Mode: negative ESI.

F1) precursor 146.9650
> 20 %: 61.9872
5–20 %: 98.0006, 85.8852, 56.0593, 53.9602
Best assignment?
Reads as inorganic or metal-containing ion. (p = 0.65). RT 17.3 min. Energy setting: 30.

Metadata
Sample origin: Mus musculus
Instrument: Thermo Q Exactive HF-X Orbitrap
Treatment: fed (control)
Genotype: wild type
Method: HILIC negative mode
Material: Liver
Extract: acetonitrile/methanol/water 4/4/2
Study: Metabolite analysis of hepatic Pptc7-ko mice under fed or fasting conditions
